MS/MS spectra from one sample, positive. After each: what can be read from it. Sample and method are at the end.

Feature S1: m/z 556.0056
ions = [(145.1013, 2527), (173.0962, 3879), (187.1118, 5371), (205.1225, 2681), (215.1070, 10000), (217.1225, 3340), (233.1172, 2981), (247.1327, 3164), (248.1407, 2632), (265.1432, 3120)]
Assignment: Low-mass fragments fit 145.1013 C11H13+. Observed at 9.6 min.

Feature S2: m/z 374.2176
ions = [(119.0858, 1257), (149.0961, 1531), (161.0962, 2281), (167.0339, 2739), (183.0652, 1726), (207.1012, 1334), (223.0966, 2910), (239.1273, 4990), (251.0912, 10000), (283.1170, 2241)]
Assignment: Ion C18H32NO7+, likely [M+NH4]+ of C18H28O7; structure open. Much of the strong signal is not assigned to this ion. Observed at 9.6 min.

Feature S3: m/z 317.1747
ions = [(175.0755, 4580, "C11H11O2+"), (183.1168, 2644, "C14H15+"), (190.0991, 2527, "C12H14O2+•"), (239.1445, 2573), (243.1365, 2805), (257.1536, 3069, "C17H21O2+"), (271.1696, 2808, "C18H23O2+"), (299.1636, 4480, "C19H23O3+"), (299.1998, 4888), (317.1743, 10000, "C19H25O4+ precursor")]
Assignment: Ion formula C19H25O4+; adduct and structure open. Confidence 1.00. Observed at 9.6 min.

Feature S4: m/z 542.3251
ions = [(81.0701, 3870, "C6H9+"), (93.0699, 3362, "C7H9+"), (121.0650, 5103, "C8H9O+"), (123.1165, 3452, "C9H15+"), (133.1010, 2759, "C10H13+"), (139.0754, 7056, "C8H11O2+"), (184.0734, 10000, "C5H15NO4P+"), (439.3248, 3196), (457.3313, 3076), (475.3420, 4128)]
Assignment: Ion C28H49NO7P+, likely [M+H]+ of C28H48NO7P; structure open. Confidence 0.78. Observed at 9.7 min.

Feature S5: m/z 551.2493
ions = [(230.9937, 435), (249.0041, 529), (325.2348, 10000, "C17H34NaO4+"), (533.3048, 537)]
Assignment: A weak lead: SQMG 14:0, C23H44O11S, [M+Na]+. A better scan would help confirm this. Confidence 0.65. Observed at 9.7 min.

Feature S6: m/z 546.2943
ions = [(81.0701, 721, "C6H9+"), (85.1013, 706, "C6H13+"), (95.0856, 1525, "C7H11+"), (97.1012, 495, "C7H13+"), (109.1012, 889, "C8H13+"), (123.1168, 570, "C9H15+"), (211.2057, 2617, "C14H27O+"), (229.2164, 509, "C14H29O2+"), (285.2422, 10000, "C17H33O3+"), (303.2527, 1293, "C17H35O4+")]
Assignment: A weak lead: SQMG 14:0, C23H44O11S, [M+NH4]+. Confidence 0.67. Observed at 9.7 min.

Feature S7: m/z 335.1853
ions = [(95.0854, 5332, "C7H11+"), (107.0855, 5312, "C8H11+"), (133.1014, 4265, "C10H13+"), (145.1009, 4927, "C11H13+"), (261.1496, 5225, "C16H21O3+"), (261.1851, 5098, "C17H25O2+"), (303.1585, 5801, "C18H23O4+"), (317.1750, 4463, "C19H25O4+"), (317.2112, 6099), (335.1846, 10000, "C19H27O5+ precursor")]
Assignment: Ion C19H27O5+, likely [M+H]+ of C19H26O5; structure open. Confidence 0.77. Observed at 9.8 min.

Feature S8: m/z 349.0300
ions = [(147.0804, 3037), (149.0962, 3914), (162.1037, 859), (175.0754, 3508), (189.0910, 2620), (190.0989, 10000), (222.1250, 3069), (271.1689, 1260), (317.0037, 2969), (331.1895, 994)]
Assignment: Tentative formulas, best first: C14H14BrN4O2+, score 0.29. Neutral losses: CH4O to 317.0037. Observed at 9.8 min.

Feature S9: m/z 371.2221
ions = [(107.0858, 2415, "C8H11+"), (121.1010, 1730, "C9H13+"), (135.0806, 1658, "C9H11O+"), (145.1010, 1669, "C11H13+"), (173.0960, 1799, "C12H13O+"), (187.1119, 2010, "C13H15O+"), (251.1434, 2012, "C18H19O+"), (268.2632, 2871), (353.2136, 2437), (371.2224, 10000, "C23H31O4+ precursor")]
Assignment: Ion formula C23H31O4+; adduct and structure open. Confidence 1.00. Observed at 9.8 min.

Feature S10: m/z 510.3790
ions = [(93.0701, 379, "C7H9+"), (104.1070, 1813, "C5H14NO+"), (107.0854, 710, "C8H11+"), (109.1012, 377, "C8H13+"), (111.0805, 380, "C7H11O+"), (133.1007, 401, "C10H13+"), (196.1322, 706), (474.3550, 361), (492.3687, 2306, "C29H50NO5+"), (510.3792, 10000, "C29H52NO6+ precursor")]
Assignment: Best ion formula, uncertain: C29H52NO6+. A better scan would help confirm this. Confidence 0.87. Observed at 9.8 min.

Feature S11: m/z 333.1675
ions = [(119.0854, 657, "C9H11+"), (145.1014, 729, "C11H13+"), (171.1172, 681, "C13H15+"), (261.0731, 714, "C12H14NaO5+"), (276.0962, 682), (277.1044, 10000, "C13H18NaO5+"), (287.2002, 842), (301.1795, 753), (315.1947, 1385), (333.1671, 6138, "C17H26NaO5+ precursor")]
Assignment: Ion C17H26NaO5+, likely [M+Na]+ of C17H26O5; structure open. Another ion of the same compound would help confirm this. Confidence 0.78. Observed at 9.9 min.

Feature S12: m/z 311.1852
ions = [(109.1011, 1538, "C8H13+"), (115.0391, 7158, "C5H7O3+"), (121.1013, 1475, "C9H13+"), (149.0962, 1926, "C10H13O+"), (167.0337, 3218, "C8H7O4+"), (177.0914, 3594, "C11H13O2+"), (195.1017, 4231, "C11H15O3+"), (205.0857, 1450), (223.0962, 10000, "C12H15O4+"), (255.1229, 2461, "C13H19O5+")]
Assignment: Ion C17H27O5+, likely [M+H]+ of C17H26O5; structure open. Confidence 0.83. Observed at 9.9 min.

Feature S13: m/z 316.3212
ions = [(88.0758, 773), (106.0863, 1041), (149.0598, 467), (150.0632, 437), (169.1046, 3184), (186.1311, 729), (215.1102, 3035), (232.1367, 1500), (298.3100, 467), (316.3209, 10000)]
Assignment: Ion formula C19H42NO2+; adduct and structure open. Observed at 9.9 min.

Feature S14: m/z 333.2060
ions = [(105.0335, 1148, "C7H5O+"), (149.0598, 10000, "C9H9O2+"), (150.0631, 8379), (171.1168, 1155, "C13H15+"), (273.1503, 1177), (273.1806, 1166), (287.1994, 2469, "C19H27O2+"), (301.1790, 1219, "C19H25O3+"), (315.1955, 2142, "C20H27O3+"), (333.2058, 3579, "C20H29O4+ precursor")]
Assignment: Ion C20H29O4+, likely [M+H]+ of C20H28O4; structure open. Confidence 0.84. Observed at 9.9 min.

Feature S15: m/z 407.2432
ions = [(119.0856, 778, "C9H11+"), (231.1019, 1147, "C14H15O3+"), (259.1328, 1237, "C16H19O3+"), (287.1277, 3179), (301.1794, 5347, "C19H25O3+"), (311.2005, 1094, "C21H27O2+"), (329.2112, 3357, "C21H29O3+"), (339.1960, 1521, "C22H27O3+"), (357.2062, 10000, "C22H29O4+"), (375.2195, 1298)]
Assignment: Ion C23H35O6+, likely [M+H]+ of C23H34O6; structure open. Confidence 0.90. Observed at 9.9 min.

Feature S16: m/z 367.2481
ions = [(81.0699, 2498, "C6H9+"), (95.0854, 3801, "C7H11+"), (109.1013, 2296, "C8H13+"), (121.1012, 2038, "C9H13+"), (123.1167, 6785, "C9H15+"), (135.0804, 2464, "C9H11O+"), (169.1219, 3296, "C10H17O2+"), (227.1429, 2044), (352.1827, 3252), (367.2469, 10000, "C21H35O5+ precursor")]
Assignment: Ion C21H35O5+, likely [M+H]+ of C21H34O5; structure open. Confidence 0.83. Observed at 9.9 min.

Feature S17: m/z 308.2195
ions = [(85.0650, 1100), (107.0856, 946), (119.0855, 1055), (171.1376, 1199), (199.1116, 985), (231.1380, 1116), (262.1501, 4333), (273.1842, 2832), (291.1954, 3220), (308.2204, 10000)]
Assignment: Ion formula C16H31NNaO3+; adduct and structure open. Another ion of the same compound would help confirm this. Observed at 10.0 min.

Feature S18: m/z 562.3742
ions = [(86.0966, 464, "C5H12N+"), (104.1070, 10000, "C5H14NO+"), (132.1019, 2344, "C6H14NO2+"), (178.1072, 456, "C7H16NO4+"), (562.3749, 7124, "C32H52NO7+ precursor")]
Assignment: [M+H]+ of C32H51NO7; a weak lead is LDGCC 22:6, CCC=CCC=CCC=CCC=CCC=CCC=CCCC(=O)OCC(O)COC(OCC[N+](C)(C)C)C(=O)[O-] or something close to it. Likely class: Glycerolipids. Confidence 0.66. Observed at 10.0 min.
Chance of each structure for C32H51NO7 [M+H]+: LDGCC 22:6, CCC=CCC=CCC=CCC=CCC=CCC=CCCC(=O)OCC(O)COC(OCC[N+](C)(C)C)C(=O)[O-], p=66%; CCC=CCC=CCC=CCC=CCC=CCC=CCCC(=O)OC(CO)COC(OCC[N+](C)(C)C)C(=O)[O-] (in silico), p=3%; not listed, p=31%

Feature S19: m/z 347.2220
ions = [(81.0700, 7785, "C6H9+"), (95.0855, 6135, "C7H11+"), (107.0856, 7073, "C8H11+"), (121.1012, 7568, "C9H13+"), (163.1118, 6934, "C11H15O+"), (226.2170, 5438), (303.1958, 6494, "C19H27O3+"), (329.1450, 5812), (329.2099, 5311, "C21H29O3+"), (347.2215, 10000, "C21H31O4+ precursor")]
Assignment: Ion C21H31O4+, likely [M+H]+ of C21H30O4; structure open. Confidence 0.80. Observed at 10.0 min.

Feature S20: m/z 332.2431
ions = [(81.0701, 1793, "C6H9+"), (91.0542, 4133, "C7H7+"), (95.0857, 2440, "C7H11+"), (109.1013, 1692, "C8H13+"), (121.1011, 1667, "C9H13+"), (149.0600, 5366, "C9H9O2+"), (187.1476, 2350, "C14H19+"), (237.1852, 2683, "C15H25O2+"), (297.1859, 2944), (315.1948, 10000)]
Assignment: Ion C17H34NO5+, likely [M+NH4]+ of C17H30O5; structure open. A better scan would help confirm this. Confidence 0.87. Observed at 10.1 min.

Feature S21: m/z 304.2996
ions = [(91.0542, 4072, "C7H7+"), (212.2373, 2588, "C14H30N+"), (304.2994, 10000, "C21H38N+ precursor")]
Assignment: [M]+ of C21H38N: Benzododecinium, CCCCCCCCCCCC[N+](C)(C)Cc1ccccc1, or an isomer much like it. Likely class: Benzene and substituted derivatives. Confidence 0.97. Observed at 10.1 min.
Chance of each structure for C21H38N [M]+: Benzododecinium, CCCCCCCCCCCC[N+](C)(C)Cc1ccccc1, p=97%; not listed, p=3%

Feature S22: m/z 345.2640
ions = [(81.0700, 4873, "C6H9+"), (85.1014, 4492, "C6H13+"), (93.0701, 4448, "C7H9+"), (95.0857, 6714, "C7H11+"), (107.0856, 4375, "C8H11+"), (109.1012, 3865, "C8H13+"), (113.0959, 6719, "C7H13O+"), (121.1011, 6079, "C9H13+"), (277.2160, 10000, "C18H29O2+"), (309.2433, 5518, "C19H33O3+")]
Assignment: A weak lead: FA 18:1;O3 methyl ester, C19H36O5, [M+H]+. Confidence 0.52. Observed at 10.1 min.

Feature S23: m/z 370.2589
ions = [(153.0543, 339), (209.1172, 6641, "C12H17O3+"), (237.1121, 10000), (269.1383, 4702, "C14H21O5+"), (293.1744, 2783, "C17H25O4+"), (325.2009, 5293, "C18H29O5+")]
Assignment: Best ion formula, uncertain: C20H36NO5+. Confidence 0.58. Observed at 10.1 min.

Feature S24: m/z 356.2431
ions = [(95.0852, 851, "C7H11+"), (107.0855, 678, "C8H11+"), (209.1173, 8062, "C12H17O3+"), (237.1119, 10000), (269.1385, 3677, "C14H21O5+"), (279.1946, 2036, "C17H27O3+"), (293.1742, 2472, "C17H25O4+"), (306.2430, 796), (307.1897, 3953, "C18H27O4+"), (325.2008, 4333, "C18H29O5+")]
Assignment: Best ion formula, uncertain: C19H34NO5+. A better scan would help confirm this. Confidence 0.80. Observed at 10.1 min.

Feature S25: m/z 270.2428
ions = [(81.0700, 2197, "C6H9+"), (95.0855, 1738, "C7H11+"), (97.1011, 784, "C7H13+"), (103.0391, 1892), (109.1010, 1799, "C8H13+"), (121.1011, 798, "C9H13+"), (217.1181, 1481), (238.2170, 3091, "C15H28NO+"), (253.2168, 759, "C16H29O2+"), (270.2431, 10000, "C16H32NO2+ precursor")]
Assignment: Ion C16H32NO2+, likely [M+H]+ of C16H31NO2; structure open. Confidence 0.81. Observed at 10.2 min.
Chance of each structure for C16H31NO2 [M+H]+: COC(=O)CCCCCCCC=CCCCCCN (in silico), p=11%; not listed, p=89%

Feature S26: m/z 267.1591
ions = [(95.0856, 1836, "C7H11+"), (98.9842, 10000), (123.0804, 3643, "C8H11O+"), (123.1168, 2174, "C9H15+"), (151.0754, 2102, "C9H11O2+"), (179.1431, 7222, "C12H19O+"), (207.1013, 4695, "C12H15O3+"), (207.1372, 2286, "C13H19O2+"), (235.0965, 2546), (267.1585, 4822, "C15H23O4+ precursor")]
Assignment: Ion formula C15H23O4+; adduct and structure open. Confidence 0.98. Observed at 10.2 min.

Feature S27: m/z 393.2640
ions = [(95.0856, 3005, "C7H11+"), (109.1011, 4775, "C8H13+"), (119.0855, 2529, "C9H11+"), (121.1012, 2568, "C9H13+"), (137.0961, 10000, "C9H13O+"), (145.1010, 2455, "C11H13+"), (153.0909, 4426, "C9H13O2+"), (173.1327, 2510, "C13H17+"), (183.1381, 3489, "C11H19O2+"), (361.2000, 2673)]
Assignment: Best ion formula, uncertain: C23H37O5+. Another ion of the same compound would help confirm this. Confidence 0.63. Observed at 10.2 min.

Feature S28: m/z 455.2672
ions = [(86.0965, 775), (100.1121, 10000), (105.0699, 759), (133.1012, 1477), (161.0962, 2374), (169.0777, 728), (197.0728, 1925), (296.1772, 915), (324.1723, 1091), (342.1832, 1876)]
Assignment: Low-mass fragments fit 133.1012 C10H13+, 105.0699 C8H9+, 100.1121 C6H14N+, 86.0965 C5H12N+. Observed at 10.2 min.

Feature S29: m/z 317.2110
ions = [(95.0856, 1619, "C7H11+"), (107.0854, 1512, "C8H11+"), (119.0855, 1840, "C9H11+"), (121.1010, 1536, "C9H13+"), (133.1013, 1708, "C10H13+"), (235.1694, 2423, "C15H23O2+"), (268.1992, 4204), (271.2054, 1700, "C19H27O+"), (299.1999, 2090, "C20H27O2+"), (317.2104, 10000, "C20H29O3+ precursor")]
Assignment: Ion formula C20H29O3+; adduct and structure open. Confidence 1.00. Observed at 10.2 min.

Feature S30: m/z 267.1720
ions = [(98.9842, 10000, "H4O4P+"), (115.0390, 342), (155.0468, 961, "C4H12O4P+"), (179.1068, 651), (189.0910, 339), (207.1017, 4407), (235.0965, 2257)]
Assignment: Tentatively Tributyl phosphate, CCCCOP(=O)(OCCCC)OCCCC (C12H27O4P, [M+H]+). Confidence 0.63. Observed at 10.2 min.
Chance of each structure for C12H27O4P [M+H]+: Tributyl phosphate, CCCCOP(=O)(OCCCC)OCCCC, p=63%; Triisobutyl phosphate, CC(C)COP(=O)(OCC(C)C)OCC(C)C, p=8%; not listed, p=29%

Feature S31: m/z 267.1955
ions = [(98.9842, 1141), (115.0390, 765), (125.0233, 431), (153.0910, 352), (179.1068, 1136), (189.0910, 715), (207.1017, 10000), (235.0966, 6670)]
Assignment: Best ion formula, uncertain: C16H27O3+. A better scan would help confirm this. Much of the strong signal is not assigned to this ion. Observed at 10.2 min.

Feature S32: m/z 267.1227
ions = [(98.9842, 1072), (115.0390, 853, "C5H7O3+"), (125.0234, 403, "C6H5O3+"), (153.0911, 359), (179.1068, 1025, "C11H15O2+"), (189.0909, 660, "C12H13O2+"), (207.1016, 10000, "C12H15O3+"), (235.0965, 6865, "C13H15O4+")]
Assignment: Ion C14H19O5+, likely [M+H]+ of C14H18O5; structure open. Confidence 0.87. Observed at 10.3 min.

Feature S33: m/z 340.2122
ions = [(115.0390, 702, "C5H7O3+"), (189.0910, 374), (207.1017, 6313, "C12H15O3+"), (235.0966, 10000), (239.1281, 373), (267.1226, 5630, "C14H19O5+")]
Assignment: Best ion formula, uncertain: C18H30NO5+. Confidence 0.51. Observed at 10.3 min.

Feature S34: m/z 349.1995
ions = [(101.0598, 1849, "C5H9O2+"), (102.0630, 827), (129.0546, 2275, "C6H9O3+"), (130.0582, 1132), (153.1276, 1075, "C10H17O+"), (154.1311, 947), (185.1537, 805, "C11H21O2+"), (186.1572, 1252), (234.1224, 782), (349.1992, 10000, "C18H30NaO5+ precursor")]
Assignment: Ion C18H30NaO5+, likely [M+Na]+ of C18H30O5; structure open. Confidence 0.90. Observed at 10.3 min.

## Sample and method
Source given for the study: environmental samples
Instrument: Q Exactive
Sample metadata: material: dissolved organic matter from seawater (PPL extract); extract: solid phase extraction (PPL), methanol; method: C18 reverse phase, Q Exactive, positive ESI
Project: Lab ETNP 2017 and 2018
Keywords: DOM, marine metabolomes
Repository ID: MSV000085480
